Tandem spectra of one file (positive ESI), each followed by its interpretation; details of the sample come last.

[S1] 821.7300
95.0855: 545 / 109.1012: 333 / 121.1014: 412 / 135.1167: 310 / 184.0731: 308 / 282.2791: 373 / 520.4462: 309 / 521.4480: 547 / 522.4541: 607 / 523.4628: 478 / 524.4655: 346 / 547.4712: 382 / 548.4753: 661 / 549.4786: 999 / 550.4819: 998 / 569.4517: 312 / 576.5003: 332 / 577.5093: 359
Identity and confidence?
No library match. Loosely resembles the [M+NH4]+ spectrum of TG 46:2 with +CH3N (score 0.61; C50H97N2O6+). Formula: undetermined. Fragments with one fitting formula: 135.1167 C10H15+, 121.1014 C9H13+, 109.1012 C8H13+, 95.0855 C7H11+. Retention 69.0 min.

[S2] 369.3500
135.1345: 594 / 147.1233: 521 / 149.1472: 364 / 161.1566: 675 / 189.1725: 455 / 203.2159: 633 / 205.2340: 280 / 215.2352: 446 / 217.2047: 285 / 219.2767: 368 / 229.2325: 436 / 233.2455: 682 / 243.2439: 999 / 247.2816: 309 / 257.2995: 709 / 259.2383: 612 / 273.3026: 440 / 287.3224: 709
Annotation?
Ion formula C27H45+; adduct and structure open. A better scan would help confirm this. Some main peaks are unassigned, so the spectrum may be mixed. Retention 69.0 min.

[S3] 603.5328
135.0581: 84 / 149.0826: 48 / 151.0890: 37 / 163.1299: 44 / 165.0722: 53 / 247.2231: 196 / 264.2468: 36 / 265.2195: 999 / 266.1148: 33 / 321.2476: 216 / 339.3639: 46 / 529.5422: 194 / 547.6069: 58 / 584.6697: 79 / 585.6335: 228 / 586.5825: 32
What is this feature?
Ion formula C39H71O4+; adduct and structure open. A better scan would help confirm this. Some main peaks are unassigned, so the spectrum may be mixed. Retention 68.8 min.

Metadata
Organism or sample type: Homo sapiens
MS platform: LTQ Orbitrap Velos
Time: 0 h
Treatment: icMERS-CoV infection
Method: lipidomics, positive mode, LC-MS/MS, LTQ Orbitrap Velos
Extract: MPLEx chloroform/methanol, lipid phase
Material: primary human airway epithelial cells
Data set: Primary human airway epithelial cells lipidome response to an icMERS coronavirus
